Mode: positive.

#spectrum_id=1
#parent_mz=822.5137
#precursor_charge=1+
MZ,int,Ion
89.0610,3,
133.0877,1,
137.0604,1,C8H9O2+
147.0458,3,
155.0719,2,C9H10NNa+•
230.2006,1,
331.1930,1,
407.2465,1,
437.1368,1,
437.1925,14,
438.2061,2,
515.2705,1,
665.4469,1,
681.4413,1,
794.5292,4,
795.5309,3,
804.5070,1,
822.5090,100,C42H69N7NaO8+ (precursor)
Annotation: Tentative composition C42H69N7NaO8+. This ion alone may not settle the call. Retention 297 s.

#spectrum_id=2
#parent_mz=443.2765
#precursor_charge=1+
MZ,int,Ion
81.0706,1,C6H9+
89.0611,1,
93.0712,1,
95.0860,1,C7H11+
107.0870,1,
109.1015,1,C8H13+
119.0870,1,
121.1027,1,
133.1025,1,C10H13+
135.1187,1,
147.1185,1,
187.0365,9,C9H8NaO3+
188.0424,1,
279.2015,1,
279.2292,12,C16H32NaO2+ loss of C9H8O3
280.2326,3,
443.2765,100,C25H40NaO5+ (precursor)
Annotation: C25H40NaO5+; most likely C25H40O5 as [M+Na]+. No structure assigned. Retention 300 s.

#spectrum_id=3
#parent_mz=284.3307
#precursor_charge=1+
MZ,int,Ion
85.1017,1,
95.0859,1,
99.0808,1,
102.1281,2,C6H16N+ loss of C13H26
116.1434,1,
181.0492,2,
184.2054,1,
186.2215,21,C12H28N+ loss of C7H14
187.2249,3,
200.2368,1,C13H30N+ loss of C6H12
241.1010,6,
242.1046,1,
252.0925,1,
253.0845,1,
257.0952,1,
267.1153,2,
268.1306,1,
284.3308,100,C19H42N+ (precursor)
Annotation: Tentative composition C19H42N+. This scan alone may not settle the call. Retention 305 s.

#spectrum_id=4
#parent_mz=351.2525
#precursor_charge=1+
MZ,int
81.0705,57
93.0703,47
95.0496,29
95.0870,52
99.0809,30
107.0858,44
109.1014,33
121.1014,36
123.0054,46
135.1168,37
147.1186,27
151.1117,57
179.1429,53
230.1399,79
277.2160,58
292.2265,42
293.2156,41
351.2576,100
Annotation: By mass alone: 135.1168 C10H15+, 121.1014 C9H13+, 109.1014 C8H13+, 107.0858 C8H11+, 95.0496 C6H7O+, 93.0703 C7H9+, 81.0705 C6H9+. No formula scored well. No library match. Retention 305 s.

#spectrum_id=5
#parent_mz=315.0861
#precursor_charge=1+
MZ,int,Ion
81.0705,3,C6H9+
83.0868,2,
95.0860,3,
105.0344,2,
107.0866,1,
109.1022,2,
121.1019,2,
123.1177,1,
133.0647,3,C9H9O+ loss of C8H6O5
149.0597,12,C9H9O2+ loss of C8H6O4
268.2996,5,
269.1895,2,
269.3032,2,
272.0674,1,
299.0504,3,
300.0623,61,C16H12O6+•
301.0659,11,
315.0857,100,C17H15O6+ (precursor)
Annotation: [M+H]+ of C17H14O6; a weak lead is Ermanin, COc1ccc(-c2oc3cc(O)cc(O)c3c(=O)c2OC)cc1 or something close to it. Retention 285 s.
Candidates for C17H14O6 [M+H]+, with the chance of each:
  Ermanin, COc1ccc(-c2oc3cc(O)cc(O)c3c(=O)c2OC)cc1 (0.06)
  Jaranol, COc1cc(O)c2c(=O)c(OC)c(-c3ccc(O)cc3)oc2c1 (0.06)
  Flavone + 2O + 2MeO, COc1c(-c2ccccc2)oc2c(OC)c(O)cc(O)c2c1=O (0.05)
  other (0.83)

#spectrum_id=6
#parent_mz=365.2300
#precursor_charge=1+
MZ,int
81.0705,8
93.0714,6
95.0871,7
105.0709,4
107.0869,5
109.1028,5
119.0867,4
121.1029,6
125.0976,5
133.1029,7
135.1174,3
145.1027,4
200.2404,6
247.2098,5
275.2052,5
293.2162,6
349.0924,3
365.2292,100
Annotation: Composition C19H34NaO5+; not identified further. This ion alone may not settle the call. Retention 296 s.

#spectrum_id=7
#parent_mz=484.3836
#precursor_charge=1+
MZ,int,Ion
83.0861,5,C6H11+
85.1017,24,C6H13+
89.0602,100,C4H9O2+
90.0634,5,
95.0859,4,C7H11+
117.0912,6,C6H13O2+
133.0859,59,C6H13O3+
141.1637,5,C10H21+
177.1120,17,C8H17O4+
185.1898,4,C12H25O+
200.2370,7,C13H30N+
229.2159,9,C14H29O2+
236.1487,4,C10H22NO5+
273.2421,6,
313.2732,15,
327.2008,10,C14H31O8+ loss of C10H23N
467.3604,17,C24H51O8+ loss of NH3
468.3627,7,
Annotation: [M+NH4]+ of C24H50O8; a weak lead is CCCCCCCCCCOCCOCCOCCOCCOCCOCCOCCO or something close to it. Retention 312 s.
Candidates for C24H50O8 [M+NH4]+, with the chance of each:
  CCCCCCCCCCOCCOCCOCCOCCOCCOCCOCCO (0.64)
  other (0.36)

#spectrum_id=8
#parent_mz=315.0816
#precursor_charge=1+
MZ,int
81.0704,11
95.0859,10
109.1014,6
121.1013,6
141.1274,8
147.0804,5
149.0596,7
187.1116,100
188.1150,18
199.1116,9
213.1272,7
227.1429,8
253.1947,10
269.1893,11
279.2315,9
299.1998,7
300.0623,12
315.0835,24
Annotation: By mass alone: 109.1014 C8H13+, 95.0859 C7H11+, 81.0704 C6H9+. No formula scored well. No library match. Retention 305 s.

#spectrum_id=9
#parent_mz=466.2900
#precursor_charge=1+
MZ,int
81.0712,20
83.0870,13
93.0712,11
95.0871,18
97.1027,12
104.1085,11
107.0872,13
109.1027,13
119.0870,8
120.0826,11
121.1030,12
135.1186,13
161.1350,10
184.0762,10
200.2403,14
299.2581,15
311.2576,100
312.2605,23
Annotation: Tentative composition C22H45NO7P+. This scan alone may not settle the call. Retention 297 s.

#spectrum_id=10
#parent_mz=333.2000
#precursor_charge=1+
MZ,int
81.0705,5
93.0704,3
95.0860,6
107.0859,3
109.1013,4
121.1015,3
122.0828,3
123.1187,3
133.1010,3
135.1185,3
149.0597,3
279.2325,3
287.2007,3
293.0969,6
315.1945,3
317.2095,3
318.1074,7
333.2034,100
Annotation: By mass alone: 133.1010 C10H13+, 121.1015 C9H13+, 109.1013 C8H13+, 107.0859 C8H11+, 95.0860 C7H11+, 93.0704 C7H9+, 81.0705 C6H9+. No formula scored well. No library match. Retention 301 s.

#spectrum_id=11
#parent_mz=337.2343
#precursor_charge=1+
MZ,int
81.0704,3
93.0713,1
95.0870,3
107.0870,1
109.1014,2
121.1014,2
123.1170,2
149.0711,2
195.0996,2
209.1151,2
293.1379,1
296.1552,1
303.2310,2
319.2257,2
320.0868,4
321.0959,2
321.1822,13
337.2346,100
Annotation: Composition C18H34NaO4+; not identified further. This scan alone may not settle the call. Retention 302 s.

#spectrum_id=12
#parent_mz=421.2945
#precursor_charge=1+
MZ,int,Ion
81.0705,25,C6H9+
83.0861,24,C6H11+
95.0860,32,C7H11+
96.0893,3,
97.1016,19,C7H13+
109.1015,24,C8H13+
111.1171,8,C8H15+
119.0493,4,
123.1170,14,C9H15+
125.1326,4,C9H17+
137.1325,6,C10H17+
147.0440,100,C9H7O2+
148.0473,12,
151.1482,3,
165.0545,31,C9H9O3+
166.0582,4,
239.2367,5,C16H31O+ loss of C9H10O4
257.2471,10,C16H33O2+ loss of C9H8O3
Annotation: [M+H]+ of C25H40O5; a weak lead is O=C(C=Cc1ccc(O)cc1)OC(CCCCCCO)CCCCCCCCCO or something close to it. Retention 300 s.
Candidates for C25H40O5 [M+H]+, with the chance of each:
  O=C(C=Cc1ccc(O)cc1)OC(CCCCCCO)CCCCCCCCCO (0.32)
  other (0.68)

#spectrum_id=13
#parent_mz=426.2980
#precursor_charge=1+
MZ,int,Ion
75.0448,81,C3H7O2+
81.0713,15,
83.0869,14,
85.1026,39,
93.0713,11,
95.0860,20,C7H11+
97.1027,13,
98.9846,38,H4O4P+
107.0873,12,
109.1026,13,
119.0872,11,
135.1186,13,
142.0269,16,C2H9NO4P+
173.0208,19,C3H10O6P+
285.2829,11,
383.2555,100,C18H40O6P+ loss of C2H5N
384.2594,26,
426.2978,21,C20H45NO6P+ (precursor)
Annotation: Tentatively the lipid LPE O-15:0 (C20H44NO6P, [M+H]+). Retention 297 s.

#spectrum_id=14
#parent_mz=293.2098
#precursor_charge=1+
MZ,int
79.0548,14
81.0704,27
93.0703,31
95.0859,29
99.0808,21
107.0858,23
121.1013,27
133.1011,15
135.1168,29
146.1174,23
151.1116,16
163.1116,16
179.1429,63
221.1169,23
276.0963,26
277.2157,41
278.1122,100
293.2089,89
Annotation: By mass alone: 135.1168 C10H15+, 133.1011 C10H13+, 121.1013 C9H13+, 107.0858 C8H11+, 95.0859 C7H11+, 93.0703 C7H9+, 81.0704 C6H9+, 79.0548 C6H7+. No formula scored well. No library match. Retention 314 s.

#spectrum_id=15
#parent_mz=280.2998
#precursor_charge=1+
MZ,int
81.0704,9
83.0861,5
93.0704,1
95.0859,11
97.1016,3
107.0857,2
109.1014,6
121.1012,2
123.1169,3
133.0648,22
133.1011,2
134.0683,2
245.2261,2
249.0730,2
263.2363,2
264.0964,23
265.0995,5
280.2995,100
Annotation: Tentative composition C19H38N+. Retention 306 s.

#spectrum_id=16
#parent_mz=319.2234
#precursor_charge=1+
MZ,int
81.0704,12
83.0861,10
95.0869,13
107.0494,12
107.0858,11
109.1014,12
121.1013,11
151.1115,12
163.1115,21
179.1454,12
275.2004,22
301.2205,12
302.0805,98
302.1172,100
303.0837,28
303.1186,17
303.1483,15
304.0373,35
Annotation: By mass alone: 121.1013 C9H13+, 109.1014 C8H13+, 107.0858 C8H11+, 83.0861 C6H11+, 81.0704 C6H9+. No formula scored well. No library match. Retention 313 s.

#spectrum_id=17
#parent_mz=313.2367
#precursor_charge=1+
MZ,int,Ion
81.0705,50,C6H9+
83.0861,37,C6H11+
93.0704,21,C7H9+
95.0860,45,C7H11+
107.0858,22,C8H11+
109.1015,22,C8H13+
111.0808,17,C7H11O+
121.1013,19,C9H13+ loss of C9H20O4
123.1170,19,C9H15+ loss of C9H18O4
125.0962,20,C8H13O+ loss of C10H20O3
149.0597,33,C9H9O2+ loss of C9H24O2
179.1429,25,C12H19O+ loss of C6H14O3
268.2997,25,
277.2161,59,C18H29O2+ loss of 2 H2O
278.2197,17,
295.2264,91,C18H31O3+ loss of H2O
296.2300,22,
300.0624,100,
Annotation: C18H33O4+; most likely C18H32O4 as [M+H]+. No structure assigned. Retention 293 s.

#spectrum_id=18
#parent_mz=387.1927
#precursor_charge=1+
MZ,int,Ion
83.0497,13,C5H7O+
101.0600,6,C5H9O2+
175.0153,62,
176.0187,5,
227.0466,4,C12H7N2O3+ loss of C9H20O2
231.0778,9,C12H11N2O3+ loss of C9H16O2
275.0675,16,C13H11N2O5+ loss of C8H16
276.0709,2,
331.1301,100,C17H19N2O5+ loss of C4H8
332.1334,21,
387.1925,16,C21H27N2O5+ (precursor)
Annotation: Tentative composition C21H27N2O5+. This scan alone may not settle the call. Retention 286 s.

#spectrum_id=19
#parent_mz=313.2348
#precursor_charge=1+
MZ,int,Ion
81.0704,41,C6H9+
83.0861,28,C6H11+
85.1017,34,C6H13+
95.0859,52,C7H11+
97.1026,17,
107.0857,14,C8H11+
109.1015,33,C8H13+
121.1013,14,C9H13+ loss of C9H20O4
123.1170,16,C9H15+ loss of C9H18O4
149.0596,25,C9H9O2+ loss of C9H24O2
187.1115,14,
268.2994,16,
269.1894,18,
277.2159,14,C18H29O2+ loss of 2 H2O
296.0684,58,
298.0813,80,
300.0623,29,
313.2394,100,C18H33O4+ (precursor)
Annotation: Tentative composition C18H33O4+. This ion alone may not settle the call. Retention 313 s.

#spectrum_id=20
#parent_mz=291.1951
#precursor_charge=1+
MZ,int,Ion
85.0653,22,C5H9O+
95.0497,29,C6H7O+ loss of C12H20O2
95.0859,24,C7H11+ loss of C11H16O3
99.0808,80,C6H11O+ loss of C12H16O2
107.0496,21,C7H7O+ loss of C11H20O2
107.0859,23,C8H11+ loss of C10H16O3
131.0872,24,
137.0959,35,C9H13O+ loss of C9H14O2
151.1116,34,C10H15O+ loss of C8H12O2
175.1116,36,C12H15O+ loss of C6H12O2
193.1223,57,C12H17O2+ loss of C6H10O
245.1901,30,C17H25O+ loss of CH2O2
247.1154,26,
273.1893,23,
274.0492,30,
274.0854,56,
275.1073,88,
291.1944,100,C18H27O3+ (precursor)
Annotation: Composition C18H27O3+; not identified further. Retention 294 s.

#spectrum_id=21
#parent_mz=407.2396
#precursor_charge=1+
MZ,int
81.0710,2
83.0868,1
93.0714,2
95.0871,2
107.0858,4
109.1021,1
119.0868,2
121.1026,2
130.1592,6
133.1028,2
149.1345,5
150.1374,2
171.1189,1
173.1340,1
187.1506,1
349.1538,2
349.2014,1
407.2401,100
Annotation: By mass alone: 130.1592 C8H20N+, 119.0868 C9H11+, 109.1021 C8H13+, 107.0858 C8H11+, 83.0868 C6H11+, 81.0710 C6H9+. No formula scored well. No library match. Retention 293 s.

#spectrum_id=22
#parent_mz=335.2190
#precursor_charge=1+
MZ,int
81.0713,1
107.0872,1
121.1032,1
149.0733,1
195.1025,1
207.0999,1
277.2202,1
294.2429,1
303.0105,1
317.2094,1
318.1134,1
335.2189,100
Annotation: Tentative composition C18H32NaO4+. Retention 294 s.

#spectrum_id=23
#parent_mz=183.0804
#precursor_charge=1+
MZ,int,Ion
81.0703,2,
95.0495,5,C6H7O+ loss of C7H4
105.0338,100,C7H5O+ benzoyl
106.0371,9,
113.9638,5,
131.9740,2,
155.9744,3,
183.0803,23,C13H11O+ (precursor)
Annotation: [M+H]+ of C13H10O, probably Benzophenone, O=C(c1ccccc1)c1ccccc1. Retention 309 s.
Candidates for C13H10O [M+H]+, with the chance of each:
  Benzophenone, O=C(c1ccccc1)c1ccccc1 (0.78)
  other (0.22)

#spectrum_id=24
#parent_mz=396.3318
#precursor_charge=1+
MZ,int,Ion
83.0860,4,
85.1017,23,C6H13+
89.0602,100,C4H9O2+
90.0635,4,
119.0857,3,
133.0859,57,C6H13O3+
134.0893,4,
141.1637,3,
151.0964,5,C6H15O4+
177.1120,12,C8H17O4+
185.1896,3,
195.1224,3,
229.2161,6,
239.1487,25,C10H23O6+ loss of C10H23N
240.1522,3,
273.2419,3,
379.3079,51,C20H43O6+ loss of NH3
380.3105,13,
Annotation: [M+NH4]+ of C20H42O6; a weak lead is 2-[2-[2-[2-(2-decoxyethoxy)ethoxy]ethoxy]ethoxy]ethanol, CCCCCCCCCCOCCOCCOCCOCCOCCO or something close to it. Class: Organooxygen compounds. Retention 312 s.
Candidates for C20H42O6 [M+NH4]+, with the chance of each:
  2-[2-[2-[2-(2-decoxyethoxy)ethoxy]ethoxy]ethoxy]ethanol, CCCCCCCCCCOCCOCCOCCOCCOCCO (0.51)
  CCCCC(C)CCCCOCCOCCOCCOCCOCCO (0.06)
  CCCCCCC(C)CCOCCOCCOCCOCCOCCO (0.05)
  CC(C)CCCCCCCOCCOCCOCCOCCOCCO (0.04)
  CCCCCC(C)CCCOCCOCCOCCOCCOCCO (0.04)
  other (0.30)

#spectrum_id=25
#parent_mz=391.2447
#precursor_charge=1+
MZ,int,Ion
95.0858,2,
101.0715,2,
149.0233,100,C8H5O3+
150.0267,10,
167.0340,9,C8H7O4+
345.1324,5,
391.2454,100,C21H36NaO5+ (precursor)
Annotation: Tentative composition C21H36NaO5+. Retention 304 s.

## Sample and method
Source given for the study: Homo sapiens
Mass spectrometer: Q Exactive
Preparation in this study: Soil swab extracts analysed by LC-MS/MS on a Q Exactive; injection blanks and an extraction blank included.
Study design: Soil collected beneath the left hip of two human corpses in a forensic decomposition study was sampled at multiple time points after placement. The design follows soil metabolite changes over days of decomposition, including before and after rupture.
Setting: pine forest
Health: post rupture
Treatment: corpse decomposition
Material: soil beneath corpse left hip
Time: 10 days since placement
Title: Soil from Forensics Body Decomposition Project
Keywords: Corpse, Swab, Decomposition
